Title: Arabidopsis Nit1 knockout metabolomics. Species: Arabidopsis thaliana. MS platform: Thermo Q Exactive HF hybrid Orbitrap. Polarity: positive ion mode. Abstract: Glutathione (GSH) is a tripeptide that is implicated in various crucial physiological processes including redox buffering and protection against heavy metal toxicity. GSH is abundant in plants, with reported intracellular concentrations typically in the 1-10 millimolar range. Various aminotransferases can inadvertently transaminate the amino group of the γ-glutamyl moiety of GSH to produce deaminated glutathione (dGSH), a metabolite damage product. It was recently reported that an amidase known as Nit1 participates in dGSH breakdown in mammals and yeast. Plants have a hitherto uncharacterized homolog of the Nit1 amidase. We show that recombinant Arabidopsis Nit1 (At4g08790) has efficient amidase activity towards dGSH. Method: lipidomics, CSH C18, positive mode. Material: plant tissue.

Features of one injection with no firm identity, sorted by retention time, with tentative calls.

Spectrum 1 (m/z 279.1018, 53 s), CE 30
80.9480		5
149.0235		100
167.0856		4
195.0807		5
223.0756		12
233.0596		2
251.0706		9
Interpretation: Ion formula probably C18H15O3+. The spectrum may be mixed.

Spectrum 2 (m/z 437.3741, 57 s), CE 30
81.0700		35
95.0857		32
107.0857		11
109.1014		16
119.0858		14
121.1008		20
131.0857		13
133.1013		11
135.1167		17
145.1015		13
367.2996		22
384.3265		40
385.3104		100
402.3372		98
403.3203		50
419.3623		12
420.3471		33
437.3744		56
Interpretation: Neutral losses: NH3 to 420.3471, H2O + NH3 to 402.3372. Fragments with one fitting formula: 135.1167 C10H15+, 95.0857 C7H11+, 81.0700 C6H9+. Formula candidates: C26H49N2O3+ (score 0.93, explains 70%). The first would be C26H48N2O3 as [M+H]+. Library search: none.

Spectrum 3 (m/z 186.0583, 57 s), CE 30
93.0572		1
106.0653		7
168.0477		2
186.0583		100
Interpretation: Neutral losses: H2O to 168.0477. Ion formula probably C8H12NO2S+. The call may need more than this one scan.

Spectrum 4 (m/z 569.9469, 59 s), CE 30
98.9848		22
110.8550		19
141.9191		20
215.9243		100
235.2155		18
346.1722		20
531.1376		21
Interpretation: Reads as inorganic or metal-containing ion.

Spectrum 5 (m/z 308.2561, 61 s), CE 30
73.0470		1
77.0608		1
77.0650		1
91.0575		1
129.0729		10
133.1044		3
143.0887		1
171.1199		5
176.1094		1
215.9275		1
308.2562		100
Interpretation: Composition C17H35NNaO2+; not identified further. This ion alone may not settle the call.

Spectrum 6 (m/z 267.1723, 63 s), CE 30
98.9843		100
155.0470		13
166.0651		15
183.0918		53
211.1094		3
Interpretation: Likely Tributyl phosphate, CCCCOP(=O)(OCCCC)OCCCC (C12H27O4P, [M+H]+). Likely class: Organic phosphoric acids and derivatives. The spectrum may be mixed.
Possible structures for C12H27O4P [M+H]+ (probability): Tributyl phosphate, CCCCOP(=O)(OCCCC)OCCCC, p=86%; Triisobutyl phosphate, CC(C)COP(=O)(OCC(C)C)OCC(C)C, p=9%; none of these, p=5%

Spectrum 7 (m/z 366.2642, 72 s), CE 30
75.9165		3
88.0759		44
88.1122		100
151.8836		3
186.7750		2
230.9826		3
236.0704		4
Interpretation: Ion formula probably C21H36NO4+.

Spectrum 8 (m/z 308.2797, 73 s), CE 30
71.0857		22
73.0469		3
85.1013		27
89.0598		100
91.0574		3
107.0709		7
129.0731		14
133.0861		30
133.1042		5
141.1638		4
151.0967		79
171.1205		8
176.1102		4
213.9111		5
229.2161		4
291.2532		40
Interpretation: Neutral losses: NH3 to 291.2532. [M+NH4]+ of C16H34O4; a weak lead is 2-[2-(2-decoxyethoxy)ethoxy]ethanol, CCCCCCCCCCOCCOCCOCCO or something close to it. Likely class: Organooxygen compounds.
Possible structures for C16H34O4 [M+NH4]+ (probability): 2-[2-(2-decoxyethoxy)ethoxy]ethanol, CCCCCCCCCCOCCOCCOCCO, p=55%; 2-[2-[2-(8-methylnonoxy)ethoxy]ethoxy]ethanol, CC(C)CCCCCCCOCCOCCOCCO, p=11%; none of these, p=34%

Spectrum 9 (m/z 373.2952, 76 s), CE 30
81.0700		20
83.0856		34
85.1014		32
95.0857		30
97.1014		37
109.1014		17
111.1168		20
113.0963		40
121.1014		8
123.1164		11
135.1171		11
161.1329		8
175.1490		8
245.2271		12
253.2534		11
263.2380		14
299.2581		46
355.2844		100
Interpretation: Neutral losses: H2O to 355.2844. Ion C21H41O5+, likely [M+H]+ of C21H40O5; structure open.

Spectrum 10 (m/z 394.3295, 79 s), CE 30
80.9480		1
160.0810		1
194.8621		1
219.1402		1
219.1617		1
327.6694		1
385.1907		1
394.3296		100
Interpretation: Composition C22H45NNaO3+; not identified further. This ion alone may not settle the call.

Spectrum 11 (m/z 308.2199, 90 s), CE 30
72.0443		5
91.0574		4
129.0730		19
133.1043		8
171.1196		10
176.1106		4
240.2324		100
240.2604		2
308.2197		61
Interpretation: Ion C16H31NNaO3+, likely [M+Na]+ of C16H31NO3; structure open. This ion alone may not settle the call.

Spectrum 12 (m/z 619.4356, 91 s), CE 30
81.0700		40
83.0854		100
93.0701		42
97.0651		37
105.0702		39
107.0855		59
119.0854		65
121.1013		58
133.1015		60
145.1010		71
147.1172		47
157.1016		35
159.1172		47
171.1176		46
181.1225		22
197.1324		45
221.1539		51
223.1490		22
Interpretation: Fragments with one fitting formula: 145.1010 C11H13+, 119.0854 C9H11+, 83.0854 C6H11+. Formula candidates: C40H59O5+ (score 0.42, explains 92%). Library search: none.

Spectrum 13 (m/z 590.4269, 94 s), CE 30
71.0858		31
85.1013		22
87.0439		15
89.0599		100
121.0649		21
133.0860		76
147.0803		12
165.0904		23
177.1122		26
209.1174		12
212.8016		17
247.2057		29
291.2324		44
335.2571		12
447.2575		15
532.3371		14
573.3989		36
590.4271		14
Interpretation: [M+NH4]+ of C31H56O9; a weak lead is CCCCCCCCCc1ccc(OCCOCCOCCOCCOCCOCCOCCOCCO)cc1 or something close to it.
Possible structures for C31H56O9 [M+NH4]+ (probability): CCCCCCCCCc1ccc(OCCOCCOCCOCCOCCOCCOCCOCCO)cc1, p=30%; CCCCCCC(C)(C)c1ccc(OCCOCCOCCOCCOCCOCCOCCOCCO)cc1, p=20%; none of these, p=50%

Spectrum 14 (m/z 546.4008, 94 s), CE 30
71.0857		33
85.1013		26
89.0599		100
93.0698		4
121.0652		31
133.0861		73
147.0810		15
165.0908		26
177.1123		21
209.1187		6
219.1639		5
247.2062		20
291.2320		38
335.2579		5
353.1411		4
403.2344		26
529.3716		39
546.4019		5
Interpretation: [M+NH4]+ of C29H52O8; a weak lead is CCCCCCCCCc1ccc(OCCOCCOCCOCCOCCOCCOCCO)cc1 or something close to it. Likely class: Benzene and substituted derivatives.
Possible structures for C29H52O8 [M+NH4]+ (probability): CCCCCCCCCc1ccc(OCCOCCOCCOCCOCCOCCOCCO)cc1, p=22%; CCCCCCC(C)(C)c1ccc(OCCOCCOCCOCCOCCOCCOCCO)cc1, p=18%; none of these, p=60%

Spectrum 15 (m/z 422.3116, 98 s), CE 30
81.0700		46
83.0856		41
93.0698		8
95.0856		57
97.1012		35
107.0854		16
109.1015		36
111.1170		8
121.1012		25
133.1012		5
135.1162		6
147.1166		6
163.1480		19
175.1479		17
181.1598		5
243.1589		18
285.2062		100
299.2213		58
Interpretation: Ion formula probably C21H44NO7+. This ion alone may not settle the call.

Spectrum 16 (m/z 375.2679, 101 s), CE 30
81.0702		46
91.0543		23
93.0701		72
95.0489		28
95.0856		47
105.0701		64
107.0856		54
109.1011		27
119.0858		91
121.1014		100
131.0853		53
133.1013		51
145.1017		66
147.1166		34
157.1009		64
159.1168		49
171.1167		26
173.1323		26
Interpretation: Ion formula probably C27H35O+. The spectrum may be mixed.
Possible structures (probability): 3-hydroxy-10'-apo-alpha-carotenal, CC(C=CC=O)=CC=CC=C(C)C=CC=C(C)C=CC1C(C)=CC(O)CC1(C)C as [M+H-H2O]+, p=13%; CC(C=CC=O)=CC=CC=C(C)C=CC=C(C)C=CC1C(C)=CC=CC1(C)C as [M+H]+ (in silico), p=9%; none of these, p=78%

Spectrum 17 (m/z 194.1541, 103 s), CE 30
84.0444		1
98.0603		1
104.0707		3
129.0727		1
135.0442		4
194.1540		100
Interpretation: Ion formula probably C12H20NO+. The call may need more than this one scan.

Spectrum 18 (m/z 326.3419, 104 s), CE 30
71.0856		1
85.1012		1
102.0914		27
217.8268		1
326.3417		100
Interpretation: [M]+ of C21H44NO; a weak lead is 4-hexadecyl-4-methylmorpholin-4-ium, CCCCCCCCCCCCCCCC[N+]1(C)CCOCC1 or something close to it.
Possible structures for C21H44NO [M]+ (probability): 4-hexadecyl-4-methylmorpholin-4-ium, CCCCCCCCCCCCCCCC[N+]1(C)CCOCC1, p=65%; none of these, p=35%

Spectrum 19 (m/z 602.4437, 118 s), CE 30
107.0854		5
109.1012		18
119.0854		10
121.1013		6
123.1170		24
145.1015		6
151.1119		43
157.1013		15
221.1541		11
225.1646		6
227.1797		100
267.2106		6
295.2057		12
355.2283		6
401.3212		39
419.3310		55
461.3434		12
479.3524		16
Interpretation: Fragments with one fitting formula: 151.1119 C10H15O+, 123.1170 C9H15+, 109.1012 C8H13+. No confident formula. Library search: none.

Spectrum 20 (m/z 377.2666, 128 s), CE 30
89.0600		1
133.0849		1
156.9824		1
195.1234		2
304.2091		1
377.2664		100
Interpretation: Composition C21H38NaO4+; not identified further. This ion alone may not settle the call.

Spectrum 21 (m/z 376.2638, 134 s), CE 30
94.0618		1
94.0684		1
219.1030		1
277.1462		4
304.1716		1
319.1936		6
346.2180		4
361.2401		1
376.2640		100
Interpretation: Composition C26H34NO+; not identified further. A better scan would help confirm this.

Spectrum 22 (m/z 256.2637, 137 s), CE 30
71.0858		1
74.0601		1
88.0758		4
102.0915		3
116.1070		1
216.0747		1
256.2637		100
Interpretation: [M+H]+ of C16H33NO; probably Palmitamide, CCCCCCCCCCCCCCCC(N)=O or a near isomer.
Possible structures for C16H33NO [M+H]+ (probability): Palmitamide, CCCCCCCCCCCCCCCC(N)=O, p=75%; none of these, p=25%

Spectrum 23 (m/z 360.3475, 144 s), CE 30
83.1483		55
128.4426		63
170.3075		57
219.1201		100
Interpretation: Ion formula probably C21H46NO3+. A better scan would help confirm this. Some main peaks are unassigned, so the spectrum may be mixed.

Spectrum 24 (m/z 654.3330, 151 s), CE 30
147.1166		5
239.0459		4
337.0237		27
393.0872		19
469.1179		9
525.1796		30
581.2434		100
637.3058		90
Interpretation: Neutral losses: NH3 to 637.3058. Tentatively CC(C)(C)c1ccc(OP2(=O)OCC3(CO2)COP(=O)(Oc2ccc(C(C)(C)C)cc2C(C)(C)C)OC3)c(C(C)(C)C)c1 (C33H50O8P2, [M+NH4]+). Likely class: Organic phosphoric acids and derivatives.
Possible structures for C33H50O8P2 [M+NH4]+ (probability): CC(C)(C)c1ccc(OP2(=O)OCC3(CO2)COP(=O)(Oc2ccc(C(C)(C)C)cc2C(C)(C)C)OC3)c(C(C)(C)C)c1, p=66%; none of these, p=34%

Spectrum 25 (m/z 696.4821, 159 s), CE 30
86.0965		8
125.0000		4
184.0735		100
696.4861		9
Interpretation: Tentatively the lipid PC 27:0;O2 (C35H70NO10P, [M+H]+).
